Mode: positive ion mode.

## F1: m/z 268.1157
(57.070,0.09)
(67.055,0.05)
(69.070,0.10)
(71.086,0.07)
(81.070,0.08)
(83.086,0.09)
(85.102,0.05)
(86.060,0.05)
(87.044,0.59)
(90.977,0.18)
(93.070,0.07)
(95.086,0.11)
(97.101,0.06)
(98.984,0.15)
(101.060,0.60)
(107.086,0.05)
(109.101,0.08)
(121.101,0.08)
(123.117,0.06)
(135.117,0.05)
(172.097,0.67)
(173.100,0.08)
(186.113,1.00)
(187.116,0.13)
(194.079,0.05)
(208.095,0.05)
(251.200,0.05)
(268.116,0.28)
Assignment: Low-mass fragments fit 109.101 C8H13+, 97.101 C7H13+, 95.086 C7H11+, 93.070 C7H9+, 87.044 C4H7O2+, 83.086 C6H11+, 81.070 C6H9+, 71.086 C5H11+, 69.070 C5H9+, 67.055 C5H7+, 57.070 C4H9+. Candidate ion formulas, none certain: C11H17F3NO3+ (90% of fragment height). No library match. Retention 5.1 min.

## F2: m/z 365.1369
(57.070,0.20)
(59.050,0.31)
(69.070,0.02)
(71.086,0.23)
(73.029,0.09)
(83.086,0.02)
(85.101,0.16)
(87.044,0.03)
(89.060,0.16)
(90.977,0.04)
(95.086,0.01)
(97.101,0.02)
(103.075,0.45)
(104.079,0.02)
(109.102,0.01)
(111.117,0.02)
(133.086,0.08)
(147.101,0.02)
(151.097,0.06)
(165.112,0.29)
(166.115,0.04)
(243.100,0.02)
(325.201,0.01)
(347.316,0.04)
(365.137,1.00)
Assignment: Low-mass fragments fit 89.060 C4H9O2+, 87.044 C4H7O2+, 85.101 C6H13+, 73.029 C3H5O2+, 71.086 C5H11+, 59.050 C3H7O+, 57.070 C4H9+. Possible markers: 89.060 (polyethylene glycol unit). Candidate ion formulas, none certain: C22H21O5+ (87% of fragment height); C14H25N2O7S+ (87% of fragment height). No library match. Retention 5.2 min.

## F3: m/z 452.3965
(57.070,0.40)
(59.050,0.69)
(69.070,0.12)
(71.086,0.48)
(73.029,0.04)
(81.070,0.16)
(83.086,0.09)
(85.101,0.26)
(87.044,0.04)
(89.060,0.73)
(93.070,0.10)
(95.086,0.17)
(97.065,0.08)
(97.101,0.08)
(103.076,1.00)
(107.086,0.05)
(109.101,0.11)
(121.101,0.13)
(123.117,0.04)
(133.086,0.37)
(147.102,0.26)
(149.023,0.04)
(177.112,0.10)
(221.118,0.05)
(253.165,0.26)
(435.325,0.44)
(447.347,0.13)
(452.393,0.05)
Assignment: Ion C24H54NO6+, likely [M+NH4]+ of C24H50O6; structure open. A better scan would help confirm this. Retention 5.1 min.
Peak assignments: 452.393 C24H54NO6+ (precursor); 253.165 C11H25O6+; 147.102 C7H15O3+; 123.117 C9H15+; 121.101 C9H13+; 109.101 C8H13+; 107.086 C8H11+; 103.076 C5H11O2+; 97.101 C7H13+; 97.065 C6H9O+; 95.086 C7H11+; 93.070 C7H9+; 85.101 C6H13+; 83.086 C6H11+; 81.070 C6H9+; 73.029 C3H5O2+; 71.086 C5H11+; 69.070 C5H9+; 59.050 C3H7O+; 57.070 C4H9+
Ranked candidates for C24H50O6 [M+NH4]+: CCCCCCCCCCCCCCOCCOCCOCCOCCOCCO, p=0.33; none of these, p=0.67

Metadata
Sample origin: Homo sapiens
Mass spectrometer: Q Exactive
Extract: ethanol-water (9:1)
Method: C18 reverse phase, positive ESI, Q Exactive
Time: day 1
Material: oral cavity swab
Accession: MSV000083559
